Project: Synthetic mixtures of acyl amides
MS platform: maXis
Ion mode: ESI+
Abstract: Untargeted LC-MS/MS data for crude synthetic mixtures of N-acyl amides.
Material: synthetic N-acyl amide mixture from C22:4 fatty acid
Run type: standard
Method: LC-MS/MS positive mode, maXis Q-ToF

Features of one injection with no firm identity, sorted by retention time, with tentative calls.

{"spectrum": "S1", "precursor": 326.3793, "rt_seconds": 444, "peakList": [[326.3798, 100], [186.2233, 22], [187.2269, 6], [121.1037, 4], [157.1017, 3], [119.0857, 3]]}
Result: Ion formula probably C22H48N+.

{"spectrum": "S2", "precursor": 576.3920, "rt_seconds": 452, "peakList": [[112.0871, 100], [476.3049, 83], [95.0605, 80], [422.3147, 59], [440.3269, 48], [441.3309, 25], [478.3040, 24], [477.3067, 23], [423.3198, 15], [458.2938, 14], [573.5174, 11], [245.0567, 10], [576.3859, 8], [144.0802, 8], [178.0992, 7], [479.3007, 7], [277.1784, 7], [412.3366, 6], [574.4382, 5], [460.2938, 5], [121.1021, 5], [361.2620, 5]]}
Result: Fragments with one fitting formula: 121.1021 C9H13+, 112.0871 C5H10N3+, 95.0605 C5H7N2+.

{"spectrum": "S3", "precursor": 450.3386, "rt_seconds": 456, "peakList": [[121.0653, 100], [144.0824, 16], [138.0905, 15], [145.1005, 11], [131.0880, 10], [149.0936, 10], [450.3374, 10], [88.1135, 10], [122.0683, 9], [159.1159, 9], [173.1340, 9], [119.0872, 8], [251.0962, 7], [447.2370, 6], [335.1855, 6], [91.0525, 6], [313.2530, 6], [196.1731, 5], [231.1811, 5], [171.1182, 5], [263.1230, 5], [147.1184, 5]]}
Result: Ion formula probably C30H44NO2+. (p = 0.81).
Peak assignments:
  121.0653 C8H9O+
  313.2530 C22H33O+
  450.3374 precursor

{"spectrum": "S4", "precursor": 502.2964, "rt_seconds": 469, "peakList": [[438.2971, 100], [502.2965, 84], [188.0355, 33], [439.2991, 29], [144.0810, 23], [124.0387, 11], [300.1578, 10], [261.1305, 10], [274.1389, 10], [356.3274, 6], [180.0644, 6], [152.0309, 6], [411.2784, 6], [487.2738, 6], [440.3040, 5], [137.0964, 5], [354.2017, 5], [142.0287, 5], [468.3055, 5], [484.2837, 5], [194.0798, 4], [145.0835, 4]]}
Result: C27H45NNaO4S+; most likely C27H45NO4S as [M+Na]+. No structure assigned. (p = 0.86).
Peak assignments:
  124.0387 C6H6NO2+
  137.0964 C9H13O+
  144.0810 C10H10N+
  180.0644 C7H11NNaO3+
  194.0798 C8H13NNaO3+
  261.1305 C16H21OS+
  300.1578 C16H23NNaO3+
  438.2971 C26H41NNaO3+
  502.2965 precursor

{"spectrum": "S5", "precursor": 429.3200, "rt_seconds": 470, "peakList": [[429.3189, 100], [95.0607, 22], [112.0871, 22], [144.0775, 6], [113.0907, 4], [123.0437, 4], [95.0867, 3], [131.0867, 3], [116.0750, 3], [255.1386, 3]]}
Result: Ion formula probably C27H42NO3+. The selected precursor is its M+1 isotope peak.

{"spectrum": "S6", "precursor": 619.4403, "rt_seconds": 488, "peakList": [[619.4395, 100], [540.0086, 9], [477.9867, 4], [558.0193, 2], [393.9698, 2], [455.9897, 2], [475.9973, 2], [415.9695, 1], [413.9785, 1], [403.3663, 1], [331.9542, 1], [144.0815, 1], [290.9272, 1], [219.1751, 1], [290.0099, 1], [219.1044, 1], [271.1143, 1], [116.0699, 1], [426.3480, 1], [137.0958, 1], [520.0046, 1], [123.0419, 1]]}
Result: Fragments with one fitting formula: 144.0815 C10H10N+.

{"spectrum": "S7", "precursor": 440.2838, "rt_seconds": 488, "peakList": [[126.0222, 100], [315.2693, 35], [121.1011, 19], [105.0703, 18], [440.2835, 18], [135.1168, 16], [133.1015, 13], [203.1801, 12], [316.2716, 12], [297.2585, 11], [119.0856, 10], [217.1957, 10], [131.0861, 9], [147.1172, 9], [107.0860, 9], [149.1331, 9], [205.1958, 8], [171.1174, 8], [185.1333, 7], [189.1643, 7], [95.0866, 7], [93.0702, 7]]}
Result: A weak lead: FA 22:4 amide of taurine, C24H41NO4S, [M+H]+. (p = 0.57).
Peak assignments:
  93.0702 C7H9+
  95.0866 C7H11+
  105.0703 C8H9+
  107.0860 C8H11+
  119.0856 C9H11+
  121.1011 C9H13+
  126.0222 C2H8NO3S+
  131.0861 C10H11+
  133.1015 C10H13+
  135.1168 C10H15+
  147.1172 C11H15+
  149.1331 C11H17+
  171.1174 C13H15+
  185.1333 C14H17+
  189.1643 C14H21+
  203.1801 C15H23+
  205.1958 C15H25+
  217.1957 C16H25+
  297.2585 C22H33+
  315.2693 C22H35O+
  440.2835 precursor

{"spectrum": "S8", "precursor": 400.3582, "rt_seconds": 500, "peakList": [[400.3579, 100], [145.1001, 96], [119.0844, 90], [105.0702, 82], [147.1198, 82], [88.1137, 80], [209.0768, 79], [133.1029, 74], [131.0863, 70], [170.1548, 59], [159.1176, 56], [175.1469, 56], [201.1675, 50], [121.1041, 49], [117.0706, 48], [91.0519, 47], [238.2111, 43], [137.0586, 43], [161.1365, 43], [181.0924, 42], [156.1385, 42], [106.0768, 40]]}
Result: The ion is C27H46NO+.

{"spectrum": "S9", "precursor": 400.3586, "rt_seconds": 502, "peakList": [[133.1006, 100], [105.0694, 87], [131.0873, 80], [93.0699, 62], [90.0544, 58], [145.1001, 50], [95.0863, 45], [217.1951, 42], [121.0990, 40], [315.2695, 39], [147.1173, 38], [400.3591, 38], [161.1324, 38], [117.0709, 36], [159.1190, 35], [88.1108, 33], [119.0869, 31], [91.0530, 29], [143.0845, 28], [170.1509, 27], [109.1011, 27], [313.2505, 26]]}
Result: [M+H]+ of C27H45NO; probably amylamine-C22:5, CCC=CCC=CCC=CCC=CCC=CCCCCCC(=O)NCCCCC or a near isomer. A better scan would help confirm this. (p = 0.71).
Structure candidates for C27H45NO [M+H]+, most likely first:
  amylamine-C22:5, CCC=CCC=CCC=CCC=CCC=CCCCCCC(=O)NCCCCC: 33%
  none of these: 67%
Peak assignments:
  93.0699 C7H9+
  95.0863 C7H11+
  105.0694 C8H9+
  109.1011 C8H13+
  117.0709 C9H9+
  133.1006 C10H13+
  147.1173 C11H15+
  161.1324 C12H17+
  217.1951 C16H25+
  315.2695 C22H35O+
  400.3591 precursor

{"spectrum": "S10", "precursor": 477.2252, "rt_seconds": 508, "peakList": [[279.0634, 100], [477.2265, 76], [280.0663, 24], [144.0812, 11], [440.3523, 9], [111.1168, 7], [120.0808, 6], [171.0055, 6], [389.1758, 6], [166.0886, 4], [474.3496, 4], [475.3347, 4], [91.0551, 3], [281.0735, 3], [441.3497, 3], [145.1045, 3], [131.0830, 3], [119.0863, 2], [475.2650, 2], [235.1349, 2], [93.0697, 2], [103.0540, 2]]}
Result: Fragments with one fitting formula: 144.0812 C10H10N+, 120.0808 C8H10N+, 111.1168 C8H15+.

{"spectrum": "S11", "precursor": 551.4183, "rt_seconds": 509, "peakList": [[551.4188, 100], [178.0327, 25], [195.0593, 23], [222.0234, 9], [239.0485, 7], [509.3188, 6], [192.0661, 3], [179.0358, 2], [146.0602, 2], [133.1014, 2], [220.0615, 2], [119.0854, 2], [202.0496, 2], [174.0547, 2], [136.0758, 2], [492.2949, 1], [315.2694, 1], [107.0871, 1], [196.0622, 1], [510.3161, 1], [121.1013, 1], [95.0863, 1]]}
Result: Fragments with one fitting formula: 133.1014 C10H13+, 121.1013 C9H13+, 119.0854 C9H11+.

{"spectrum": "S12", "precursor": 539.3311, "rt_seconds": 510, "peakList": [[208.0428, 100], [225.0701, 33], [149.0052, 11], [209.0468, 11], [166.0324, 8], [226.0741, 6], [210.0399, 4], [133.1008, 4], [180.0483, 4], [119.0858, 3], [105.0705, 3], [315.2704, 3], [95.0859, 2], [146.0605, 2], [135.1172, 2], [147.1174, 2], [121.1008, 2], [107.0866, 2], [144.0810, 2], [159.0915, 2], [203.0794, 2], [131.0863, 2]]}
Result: Ranked ion formulas (unconfirmed): C32H47N2O3S+ (score 0.43, explains 93%).

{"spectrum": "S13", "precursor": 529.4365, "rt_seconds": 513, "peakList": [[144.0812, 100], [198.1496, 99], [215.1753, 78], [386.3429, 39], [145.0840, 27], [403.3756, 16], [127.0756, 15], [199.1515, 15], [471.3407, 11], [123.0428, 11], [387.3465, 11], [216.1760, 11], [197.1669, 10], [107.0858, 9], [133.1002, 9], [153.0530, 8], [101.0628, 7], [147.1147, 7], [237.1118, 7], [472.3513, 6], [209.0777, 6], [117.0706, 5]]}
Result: Ranked ion formulas (unconfirmed): C33H57N2O3+ (score 0.44, explains 52%). Fragments with one fitting formula: 144.0812 C10H10N+, 127.0756 C7H11O2+, 117.0706 C9H9+, 107.0858 C8H11+.

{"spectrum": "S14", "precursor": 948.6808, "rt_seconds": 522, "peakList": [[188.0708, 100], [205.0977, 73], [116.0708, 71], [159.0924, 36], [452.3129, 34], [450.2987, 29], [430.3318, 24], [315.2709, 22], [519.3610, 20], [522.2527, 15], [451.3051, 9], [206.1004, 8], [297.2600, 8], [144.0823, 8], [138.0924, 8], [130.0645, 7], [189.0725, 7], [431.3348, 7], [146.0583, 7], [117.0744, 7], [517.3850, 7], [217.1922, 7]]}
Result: Fragments with one fitting formula: 159.0924 C10H11N2+, 138.0924 C8H12NO+, 116.0708 C5H10NO2+.

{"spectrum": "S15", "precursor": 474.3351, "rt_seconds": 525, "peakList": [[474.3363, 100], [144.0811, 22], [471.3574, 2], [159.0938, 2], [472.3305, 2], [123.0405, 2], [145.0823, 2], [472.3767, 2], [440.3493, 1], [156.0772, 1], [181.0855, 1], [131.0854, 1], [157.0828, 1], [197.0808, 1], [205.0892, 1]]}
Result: A weak lead: FA 22:4 amide of tyramine, C30H45NO2, [M+Na]+. This ion alone may not settle the call. (p = 0.55).
Peak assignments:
  131.0854 C10H11+
  144.0811 C10H10N+

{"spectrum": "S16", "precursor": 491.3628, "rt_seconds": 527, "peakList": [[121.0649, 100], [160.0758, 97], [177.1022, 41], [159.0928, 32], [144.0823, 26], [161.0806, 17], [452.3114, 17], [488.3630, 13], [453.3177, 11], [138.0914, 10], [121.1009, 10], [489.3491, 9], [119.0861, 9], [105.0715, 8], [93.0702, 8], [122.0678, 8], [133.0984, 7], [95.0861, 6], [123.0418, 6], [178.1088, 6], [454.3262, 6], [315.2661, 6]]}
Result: C32H47N2O2+; most likely C32H46N2O2 as [M+H]+. No structure assigned. Class: Indoles and derivatives. A better scan would help confirm this. (p = 0.89).
Peak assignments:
  93.0702 C7H9+
  95.0861 C7H11+
  119.0861 C9H11+
  121.0649 C8H9O+
  121.1009 C9H13+
  133.0984 C5H13N2O2+
  138.0914 C8H12NO+
  159.0928 C10H11N2+
  160.0758 C10H10NO+
  177.1022 C10H13N2O+

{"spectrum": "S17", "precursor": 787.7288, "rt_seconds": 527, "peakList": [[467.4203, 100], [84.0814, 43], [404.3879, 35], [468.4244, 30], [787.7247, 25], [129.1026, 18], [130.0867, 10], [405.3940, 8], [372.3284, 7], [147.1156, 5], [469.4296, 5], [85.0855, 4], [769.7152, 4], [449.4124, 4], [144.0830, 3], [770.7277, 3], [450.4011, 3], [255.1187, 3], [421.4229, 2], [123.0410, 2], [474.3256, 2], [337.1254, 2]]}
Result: Fragments with one fitting formula: 130.0867 C6H12NO2+, 129.1026 C6H13N2O+, 84.0814 C5H10N+.

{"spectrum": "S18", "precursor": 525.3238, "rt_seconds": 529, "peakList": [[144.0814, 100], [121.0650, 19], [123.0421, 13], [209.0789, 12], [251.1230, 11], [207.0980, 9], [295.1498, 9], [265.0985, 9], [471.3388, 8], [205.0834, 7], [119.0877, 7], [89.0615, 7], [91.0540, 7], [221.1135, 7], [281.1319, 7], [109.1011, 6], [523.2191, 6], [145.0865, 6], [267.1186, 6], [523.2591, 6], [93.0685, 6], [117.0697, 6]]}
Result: Fragments with one fitting formula: 144.0814 C10H10N+, 121.0650 C8H9O+, 117.0697 C9H9+, 109.1011 C8H13+, 91.0540 C7H7+.

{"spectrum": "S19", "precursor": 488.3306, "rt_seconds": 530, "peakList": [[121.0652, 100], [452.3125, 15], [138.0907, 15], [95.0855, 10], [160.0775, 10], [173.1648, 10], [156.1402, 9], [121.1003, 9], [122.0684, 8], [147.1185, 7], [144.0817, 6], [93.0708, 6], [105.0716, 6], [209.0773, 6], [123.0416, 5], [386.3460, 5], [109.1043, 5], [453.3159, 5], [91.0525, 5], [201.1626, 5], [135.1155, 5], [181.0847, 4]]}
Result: Fragments with one fitting formula: 144.0817 C10H10N+, 121.0652 C8H9O+, 95.0855 C7H11+, 93.0708 C7H9+.

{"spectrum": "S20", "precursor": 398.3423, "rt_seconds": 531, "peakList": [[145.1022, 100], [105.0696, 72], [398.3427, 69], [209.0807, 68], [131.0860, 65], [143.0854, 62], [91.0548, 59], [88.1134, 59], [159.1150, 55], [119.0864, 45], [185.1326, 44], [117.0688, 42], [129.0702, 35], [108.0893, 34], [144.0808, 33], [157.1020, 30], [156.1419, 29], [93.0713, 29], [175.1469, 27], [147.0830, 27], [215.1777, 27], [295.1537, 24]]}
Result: [M+H]+ of C27H43NO; probably amylamine-C22:6, CCC=CCC=CCC=CCC=CCC=CCC=CCCC(=O)NCCCCC or a near isomer. (p = 0.71).
Peak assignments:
  91.0548 C7H7+
  105.0696 C8H9+
  119.0864 C9H11+
  129.0702 C10H9+
  131.0860 C10H11+
  143.0854 C11H11+
  144.0808 C10H10N+
  145.1022 C11H13+
  157.1020 C12H13+
  185.1326 C14H17+
  398.3427 precursor

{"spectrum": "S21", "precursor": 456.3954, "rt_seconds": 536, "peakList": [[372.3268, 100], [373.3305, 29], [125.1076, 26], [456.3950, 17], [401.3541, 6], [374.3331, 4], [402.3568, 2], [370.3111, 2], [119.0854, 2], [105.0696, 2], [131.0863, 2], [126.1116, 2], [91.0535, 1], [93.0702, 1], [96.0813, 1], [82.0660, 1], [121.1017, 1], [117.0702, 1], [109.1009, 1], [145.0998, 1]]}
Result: Ranked ion formulas (unconfirmed): C29H50N3O+ (score 0.82, explains 70%). If right, neutral C29H49N3O, [M+H]+. Assuming C29H50N3O+: peaks explained: 401.3541 C26H45N2O+, 372.3268 C25H42NO+, 125.1076 C7H13N2+.

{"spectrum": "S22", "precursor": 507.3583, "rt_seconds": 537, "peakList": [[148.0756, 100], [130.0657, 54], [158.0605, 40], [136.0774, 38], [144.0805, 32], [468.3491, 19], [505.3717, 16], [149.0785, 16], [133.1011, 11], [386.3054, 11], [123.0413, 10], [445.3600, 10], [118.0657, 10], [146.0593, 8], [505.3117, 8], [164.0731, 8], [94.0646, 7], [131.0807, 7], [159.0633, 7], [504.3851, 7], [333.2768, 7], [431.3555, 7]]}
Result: Fragments with one fitting formula: 144.0805 C10H10N+, 133.1011 C10H13+, 130.0657 C9H8N+, 118.0657 C8H8N+.
